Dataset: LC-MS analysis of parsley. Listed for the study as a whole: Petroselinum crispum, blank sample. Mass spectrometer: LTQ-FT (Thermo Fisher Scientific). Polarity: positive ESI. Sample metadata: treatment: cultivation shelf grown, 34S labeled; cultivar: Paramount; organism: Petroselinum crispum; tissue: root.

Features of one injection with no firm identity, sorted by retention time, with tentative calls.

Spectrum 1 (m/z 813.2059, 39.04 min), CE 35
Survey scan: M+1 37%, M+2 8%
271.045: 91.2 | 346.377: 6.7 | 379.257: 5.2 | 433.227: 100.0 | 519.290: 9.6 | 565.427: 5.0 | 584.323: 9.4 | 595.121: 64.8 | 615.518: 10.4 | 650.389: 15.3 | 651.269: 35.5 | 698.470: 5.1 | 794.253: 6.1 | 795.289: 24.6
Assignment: Ion formula probably C33H42NaO22+.

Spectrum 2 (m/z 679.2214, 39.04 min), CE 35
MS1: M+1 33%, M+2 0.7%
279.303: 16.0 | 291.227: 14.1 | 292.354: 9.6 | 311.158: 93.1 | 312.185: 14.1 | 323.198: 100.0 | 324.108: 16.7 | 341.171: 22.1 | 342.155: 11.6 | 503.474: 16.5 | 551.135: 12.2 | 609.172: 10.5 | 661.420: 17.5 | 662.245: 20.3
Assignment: Ion formula probably C30H40NaO16+. A better scan would help confirm this.

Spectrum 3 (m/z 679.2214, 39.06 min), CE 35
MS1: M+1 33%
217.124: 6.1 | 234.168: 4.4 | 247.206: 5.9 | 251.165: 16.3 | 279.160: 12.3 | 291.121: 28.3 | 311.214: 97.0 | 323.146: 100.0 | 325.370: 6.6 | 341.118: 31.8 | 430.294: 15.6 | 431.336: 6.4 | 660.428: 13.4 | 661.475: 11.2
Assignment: Ion formula probably C30H40NaO16+. A better scan would help confirm this. Confidence 0.79.
Fragment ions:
  m/z 341.118 C23H17O3+
  m/z 323.146 C15H24NaO6+
  m/z 279.160 C16H23O4+
  m/z 247.206 C17H27O+

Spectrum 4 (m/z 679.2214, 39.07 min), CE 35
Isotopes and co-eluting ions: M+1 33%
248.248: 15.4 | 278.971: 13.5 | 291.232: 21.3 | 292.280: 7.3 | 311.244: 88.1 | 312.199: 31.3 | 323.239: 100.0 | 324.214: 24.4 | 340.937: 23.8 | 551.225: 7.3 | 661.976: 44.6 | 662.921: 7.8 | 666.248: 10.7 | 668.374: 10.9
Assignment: Ion formula probably C30H40NaO16+. A better scan would help confirm this. Some main peaks are unassigned, so the spectrum may be mixed.

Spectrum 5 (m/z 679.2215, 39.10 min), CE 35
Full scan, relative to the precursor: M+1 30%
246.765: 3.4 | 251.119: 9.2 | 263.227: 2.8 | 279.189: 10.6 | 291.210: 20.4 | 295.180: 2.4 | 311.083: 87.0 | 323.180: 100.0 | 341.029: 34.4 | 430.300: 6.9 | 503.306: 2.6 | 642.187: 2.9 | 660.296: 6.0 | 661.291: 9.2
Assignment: Ion formula probably C30H40NaO16+. A better scan would help confirm this. Confidence 0.79.
Fragment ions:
  m/z 341.029 C17H9O8+
  m/z 323.180 C25H23+

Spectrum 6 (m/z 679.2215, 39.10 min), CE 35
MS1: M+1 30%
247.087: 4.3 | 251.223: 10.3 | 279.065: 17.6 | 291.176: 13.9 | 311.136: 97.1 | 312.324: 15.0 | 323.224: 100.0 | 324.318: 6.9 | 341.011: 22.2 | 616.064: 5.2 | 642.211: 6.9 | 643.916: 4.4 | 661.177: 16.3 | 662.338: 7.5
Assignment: Ion formula probably C30H40NaO16+. A better scan would help confirm this.

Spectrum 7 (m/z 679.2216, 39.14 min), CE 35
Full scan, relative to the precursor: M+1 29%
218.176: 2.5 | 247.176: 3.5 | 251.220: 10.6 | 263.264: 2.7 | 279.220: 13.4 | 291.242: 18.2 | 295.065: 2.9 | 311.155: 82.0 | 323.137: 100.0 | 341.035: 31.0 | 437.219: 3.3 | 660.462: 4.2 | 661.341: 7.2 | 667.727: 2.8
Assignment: Ion formula probably C30H40NaO16+. A better scan would help confirm this.

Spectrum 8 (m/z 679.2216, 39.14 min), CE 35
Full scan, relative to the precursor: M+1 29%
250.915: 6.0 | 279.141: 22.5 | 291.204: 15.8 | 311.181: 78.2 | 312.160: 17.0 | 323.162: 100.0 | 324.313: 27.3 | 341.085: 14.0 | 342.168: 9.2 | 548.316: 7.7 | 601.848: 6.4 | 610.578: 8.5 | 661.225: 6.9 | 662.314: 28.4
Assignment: Ion formula probably C30H40NaO16+. A better scan would help confirm this.

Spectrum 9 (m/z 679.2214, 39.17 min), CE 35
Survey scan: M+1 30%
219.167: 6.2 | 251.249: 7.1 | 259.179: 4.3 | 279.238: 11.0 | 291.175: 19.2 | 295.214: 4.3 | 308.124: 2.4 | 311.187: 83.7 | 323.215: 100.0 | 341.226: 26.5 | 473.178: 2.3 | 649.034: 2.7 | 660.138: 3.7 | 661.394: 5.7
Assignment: Ion formula probably C30H40NaO16+. A better scan would help confirm this.

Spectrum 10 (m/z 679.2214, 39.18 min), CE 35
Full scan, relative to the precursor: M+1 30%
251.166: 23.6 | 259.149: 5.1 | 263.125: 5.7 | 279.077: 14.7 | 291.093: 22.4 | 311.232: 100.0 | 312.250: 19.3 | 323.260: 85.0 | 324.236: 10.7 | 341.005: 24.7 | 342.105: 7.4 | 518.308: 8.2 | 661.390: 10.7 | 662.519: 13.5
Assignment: Ion formula probably C30H40NaO16+. A better scan would help confirm this.

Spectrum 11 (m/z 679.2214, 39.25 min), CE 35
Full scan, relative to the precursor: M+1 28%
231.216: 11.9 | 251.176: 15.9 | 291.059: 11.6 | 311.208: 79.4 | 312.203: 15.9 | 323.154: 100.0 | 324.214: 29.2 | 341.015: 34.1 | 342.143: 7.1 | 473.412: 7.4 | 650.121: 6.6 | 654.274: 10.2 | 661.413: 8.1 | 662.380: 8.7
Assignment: Tentative formulas, best first: C26H40N4O15P+, score 0.09. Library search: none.

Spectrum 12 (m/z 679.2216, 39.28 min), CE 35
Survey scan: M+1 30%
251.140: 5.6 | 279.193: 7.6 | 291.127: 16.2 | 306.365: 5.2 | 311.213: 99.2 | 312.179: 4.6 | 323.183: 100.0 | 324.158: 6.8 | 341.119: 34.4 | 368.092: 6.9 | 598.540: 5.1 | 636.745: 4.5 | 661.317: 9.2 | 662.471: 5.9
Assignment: Tentative formulas, best first: C26H40N4O15P+, score 0.09. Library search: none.

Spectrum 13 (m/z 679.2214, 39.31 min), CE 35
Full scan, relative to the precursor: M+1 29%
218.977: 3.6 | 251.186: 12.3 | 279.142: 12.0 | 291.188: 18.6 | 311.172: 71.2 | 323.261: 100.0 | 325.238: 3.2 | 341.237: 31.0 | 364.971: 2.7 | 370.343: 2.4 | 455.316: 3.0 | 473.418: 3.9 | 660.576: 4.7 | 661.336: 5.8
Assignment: Tentative formulas, best first: C27H44N4O10PS2+, score 0.17. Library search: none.

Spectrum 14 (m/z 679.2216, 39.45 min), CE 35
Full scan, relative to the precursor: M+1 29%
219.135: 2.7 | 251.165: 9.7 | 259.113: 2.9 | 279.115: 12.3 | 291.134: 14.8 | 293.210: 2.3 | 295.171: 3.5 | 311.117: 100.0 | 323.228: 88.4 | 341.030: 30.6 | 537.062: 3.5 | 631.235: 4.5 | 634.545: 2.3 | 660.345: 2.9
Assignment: Tentative formulas, best first: C26H40N4O15P+, score 0.09. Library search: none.

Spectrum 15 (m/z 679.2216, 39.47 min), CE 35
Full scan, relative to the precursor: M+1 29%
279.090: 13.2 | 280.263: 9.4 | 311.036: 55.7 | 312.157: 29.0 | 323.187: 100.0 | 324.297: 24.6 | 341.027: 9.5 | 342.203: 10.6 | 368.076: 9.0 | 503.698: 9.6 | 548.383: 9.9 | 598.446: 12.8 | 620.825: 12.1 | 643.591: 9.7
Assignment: Ion formula probably C30H40NaO16+. Confidence 0.55.
Fragment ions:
  m/z 341.027 C15H10NaO8+
  m/z 323.187 C18H27O5+
  m/z 312.157 C16H24O6+•
  m/z 311.036 C11H12NaO9+

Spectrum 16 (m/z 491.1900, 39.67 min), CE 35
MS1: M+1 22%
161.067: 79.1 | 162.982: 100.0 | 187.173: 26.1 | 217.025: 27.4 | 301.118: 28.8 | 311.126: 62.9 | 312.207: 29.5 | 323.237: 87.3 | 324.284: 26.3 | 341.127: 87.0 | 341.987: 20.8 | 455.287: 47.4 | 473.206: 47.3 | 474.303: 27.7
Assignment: Precursor loses C6H12O6 to 311.126. No confident formula. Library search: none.

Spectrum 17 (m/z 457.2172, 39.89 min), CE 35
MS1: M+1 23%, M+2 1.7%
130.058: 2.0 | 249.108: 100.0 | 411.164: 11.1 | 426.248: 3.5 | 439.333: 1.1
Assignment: Tentative formulas, best first: C21H33N2O9+, score 0.48. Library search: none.

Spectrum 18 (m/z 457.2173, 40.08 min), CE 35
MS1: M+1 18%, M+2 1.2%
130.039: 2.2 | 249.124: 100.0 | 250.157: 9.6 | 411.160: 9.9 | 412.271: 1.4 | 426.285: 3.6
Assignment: Tentative formulas, best first: C21H33N2O9+, score 0.16. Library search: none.

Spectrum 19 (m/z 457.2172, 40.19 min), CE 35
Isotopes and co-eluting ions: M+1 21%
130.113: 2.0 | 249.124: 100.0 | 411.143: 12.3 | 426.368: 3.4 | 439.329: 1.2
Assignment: Tentative formulas, best first: C21H33N2O9+, score 0.31. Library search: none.

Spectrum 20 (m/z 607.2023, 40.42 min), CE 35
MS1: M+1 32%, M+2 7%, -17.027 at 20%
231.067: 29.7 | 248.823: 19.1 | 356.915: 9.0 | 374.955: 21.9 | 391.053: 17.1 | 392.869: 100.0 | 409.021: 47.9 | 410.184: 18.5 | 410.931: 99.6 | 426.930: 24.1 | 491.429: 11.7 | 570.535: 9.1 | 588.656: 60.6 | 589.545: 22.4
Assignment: Ion formula probably C29H35O14+. Some main peaks are unassigned, so the spectrum may be mixed.

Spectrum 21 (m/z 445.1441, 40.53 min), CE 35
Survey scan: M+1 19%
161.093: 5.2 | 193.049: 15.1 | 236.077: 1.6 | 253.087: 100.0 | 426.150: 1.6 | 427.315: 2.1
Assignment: Low-mass fragments fit 161.093 C6H13N2O3+. Tentative formulas, best first: C18H25N2O11+, score 0.39. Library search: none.

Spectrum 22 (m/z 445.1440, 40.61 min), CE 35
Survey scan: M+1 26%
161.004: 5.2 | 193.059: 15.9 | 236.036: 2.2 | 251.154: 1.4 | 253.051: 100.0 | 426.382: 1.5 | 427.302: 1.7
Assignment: No confident formula. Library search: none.

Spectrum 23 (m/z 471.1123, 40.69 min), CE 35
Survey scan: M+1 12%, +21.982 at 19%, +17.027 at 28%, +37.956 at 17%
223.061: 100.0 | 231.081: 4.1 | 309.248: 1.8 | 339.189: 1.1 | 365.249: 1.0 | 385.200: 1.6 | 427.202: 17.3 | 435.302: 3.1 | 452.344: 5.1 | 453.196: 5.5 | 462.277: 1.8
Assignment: Tentative formulas, best first: C20H23O13+, score 0.37. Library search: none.

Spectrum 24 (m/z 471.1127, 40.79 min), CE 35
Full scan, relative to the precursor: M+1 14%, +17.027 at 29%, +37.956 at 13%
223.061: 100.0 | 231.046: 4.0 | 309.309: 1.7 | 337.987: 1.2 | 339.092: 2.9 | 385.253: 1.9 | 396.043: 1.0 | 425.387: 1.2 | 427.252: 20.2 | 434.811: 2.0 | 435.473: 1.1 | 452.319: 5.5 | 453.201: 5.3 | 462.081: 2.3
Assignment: Tentative formulas, best first: C14H24N4O12P+, score 0.09. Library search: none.

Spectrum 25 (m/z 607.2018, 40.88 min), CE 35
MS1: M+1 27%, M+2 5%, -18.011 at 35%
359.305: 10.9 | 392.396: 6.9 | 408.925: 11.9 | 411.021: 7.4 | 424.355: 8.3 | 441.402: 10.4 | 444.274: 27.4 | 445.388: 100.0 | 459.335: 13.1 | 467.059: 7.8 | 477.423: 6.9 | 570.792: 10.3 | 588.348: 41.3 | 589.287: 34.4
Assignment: Ion formula probably C29H35O14+. Some main peaks are unassigned, so the spectrum may be mixed.

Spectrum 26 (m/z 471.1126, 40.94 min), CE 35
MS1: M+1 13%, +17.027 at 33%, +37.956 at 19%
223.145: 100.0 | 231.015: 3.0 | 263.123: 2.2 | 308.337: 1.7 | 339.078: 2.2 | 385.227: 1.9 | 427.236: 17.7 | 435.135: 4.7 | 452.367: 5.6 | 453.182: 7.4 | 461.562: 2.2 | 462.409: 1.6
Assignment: Tentative formulas, best first: C14H24N4O12P+, score 0.13. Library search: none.

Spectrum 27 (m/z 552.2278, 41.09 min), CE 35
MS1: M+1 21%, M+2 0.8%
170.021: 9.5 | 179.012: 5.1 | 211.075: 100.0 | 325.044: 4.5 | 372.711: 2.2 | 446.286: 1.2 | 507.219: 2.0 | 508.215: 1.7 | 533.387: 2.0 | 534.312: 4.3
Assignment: Tentative formulas, best first: C20H40N3NaO11P+, score 0.08. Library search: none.

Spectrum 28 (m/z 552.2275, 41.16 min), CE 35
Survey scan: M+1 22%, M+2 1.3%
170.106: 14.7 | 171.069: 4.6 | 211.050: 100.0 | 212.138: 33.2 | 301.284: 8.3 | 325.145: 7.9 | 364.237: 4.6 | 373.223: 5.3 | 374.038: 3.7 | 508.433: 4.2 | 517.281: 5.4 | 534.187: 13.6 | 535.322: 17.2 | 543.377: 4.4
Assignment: Tentative formulas, best first: C20H40N3NaO11P+, score 0.09. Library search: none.

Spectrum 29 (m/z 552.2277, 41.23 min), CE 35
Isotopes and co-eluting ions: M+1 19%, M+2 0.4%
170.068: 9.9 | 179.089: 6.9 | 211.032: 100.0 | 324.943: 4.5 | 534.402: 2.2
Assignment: Tentative formulas, best first: C34H32F2N3S+, score 0.39. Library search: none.
